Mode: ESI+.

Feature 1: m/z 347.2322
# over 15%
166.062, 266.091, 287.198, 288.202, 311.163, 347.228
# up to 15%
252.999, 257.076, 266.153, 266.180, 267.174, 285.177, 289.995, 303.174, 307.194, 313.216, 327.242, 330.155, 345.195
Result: Ion formula probably C20H31N2O3+. RT 266 s.

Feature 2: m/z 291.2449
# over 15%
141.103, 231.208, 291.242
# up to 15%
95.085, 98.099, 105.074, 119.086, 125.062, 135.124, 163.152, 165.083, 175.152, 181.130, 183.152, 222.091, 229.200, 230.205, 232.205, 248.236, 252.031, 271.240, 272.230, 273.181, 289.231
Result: Losses from the precursor: HF to 271.240. By mass alone: 141.103 C7H13N2O+, 119.086 C9H11+. RT 267 s.

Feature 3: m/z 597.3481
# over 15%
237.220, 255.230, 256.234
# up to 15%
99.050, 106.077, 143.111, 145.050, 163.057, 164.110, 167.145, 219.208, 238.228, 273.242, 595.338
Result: Ion formula probably C28H53O13+. This scan alone may not settle the call. Confidence 0.90. RT 268 s.
Annotated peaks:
- 145.050 = C6H9O4+
- 237.220 = C16H29O+
- 255.230 = C16H31O2+
- 273.242 = C16H33O3+
Candidates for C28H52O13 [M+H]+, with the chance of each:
- COC(=O)CCCCCCCCCCCCCCOC1OC(CO)C(OC2OC(CO)C(O)C(O)C2O)C(O)C1O: 0.11
- CC(CCCCCCCCCCCCCC(=O)O)OC1OC(CO)C(O)C(O)C1OC1OC(CO)C(O)C(O)C1O: 0.09
- COC(=O)CCCCCCCCCCCCCCOC1OC(COC2OC(CO)C(O)C(O)C2O)C(O)C(O)C1O: 0.08
- O=C(O)CCCCCCCCCCCCCCCOC1OC(CO)C(O)C(O)C1OC1OC(CO)C(O)C(O)C1O: 0.05
- CCCCCCCC(O)C(CCCCCC)C(=O)OCC1OC(OC2OC(CO)C(O)C(O)C2O)C(O)C(O)C1O: 0.04
- none of these: 0.63

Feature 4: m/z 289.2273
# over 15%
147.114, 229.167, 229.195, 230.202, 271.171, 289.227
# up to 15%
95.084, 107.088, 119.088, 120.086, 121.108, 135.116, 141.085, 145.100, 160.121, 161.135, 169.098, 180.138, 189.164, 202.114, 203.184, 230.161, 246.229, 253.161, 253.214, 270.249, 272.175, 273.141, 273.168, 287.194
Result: Ion formula probably C18H29N2O+. This scan alone may not settle the call. Some main peaks are unassigned, so the spectrum may be mixed. RT 270 s.

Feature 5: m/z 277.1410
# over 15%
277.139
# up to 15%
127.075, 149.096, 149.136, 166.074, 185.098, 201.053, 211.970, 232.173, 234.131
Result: Ion formula probably C14H22NaO4+. This scan alone may not settle the call. RT 270 s.

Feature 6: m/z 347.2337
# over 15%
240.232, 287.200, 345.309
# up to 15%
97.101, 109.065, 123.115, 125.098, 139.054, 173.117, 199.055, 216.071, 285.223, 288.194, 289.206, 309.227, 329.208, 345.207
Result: Ion formula probably C20H31N2O3+. This scan alone may not settle the call. Confidence 0.71. RT 270 s.
Annotated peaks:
- 97.101 = C7H13+
- 109.065 = C7H9O+
- 139.054 = C11H7+
- 173.117 = C9H17O3+ (loss of C11H14N2)
- 287.200 = C19H27O2+ (loss of CH4N2O)
- 288.194 = C18H26NO2+ (loss of C2H5NO)

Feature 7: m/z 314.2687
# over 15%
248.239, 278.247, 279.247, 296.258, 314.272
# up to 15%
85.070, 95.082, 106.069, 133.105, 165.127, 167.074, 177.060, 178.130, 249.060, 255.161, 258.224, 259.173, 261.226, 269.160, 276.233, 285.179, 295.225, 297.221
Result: Ion formula C18H36NO3+; adduct and structure open. This scan alone may not settle the call. Confidence 0.93. RT 271 s.
Annotated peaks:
- 165.127 = C11H17O+ (loss of C7H19NO2)
- 248.239 = C17H30N+ (loss of CH6O3)
- 278.247 = C18H32NO+ (loss of 2 H2O)
- 296.258 = C18H34NO2+ (loss of H2O)
- 314.272 = C18H36NO3+ precursor

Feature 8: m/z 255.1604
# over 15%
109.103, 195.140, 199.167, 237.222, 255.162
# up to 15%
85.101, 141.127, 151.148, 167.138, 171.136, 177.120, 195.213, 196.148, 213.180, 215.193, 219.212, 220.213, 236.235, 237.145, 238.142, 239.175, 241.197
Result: Losses from the precursor: C2H4O2 to 195.140, C6H10O4 to 109.103. By mass alone: 151.148 C11H19+, 85.101 C6H13+. RT 271 s.

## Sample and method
Organism: Homo sapiens
Mass spectrometer: maXis
Preparation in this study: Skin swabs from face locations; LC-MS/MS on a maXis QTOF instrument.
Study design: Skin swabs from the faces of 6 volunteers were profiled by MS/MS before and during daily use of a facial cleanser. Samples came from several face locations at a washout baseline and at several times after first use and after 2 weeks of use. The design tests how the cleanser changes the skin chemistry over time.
Sample metadata: material: facial skin swab; treatment: Colgate facial cleanser; time: day 14, 0 hours after use
Title: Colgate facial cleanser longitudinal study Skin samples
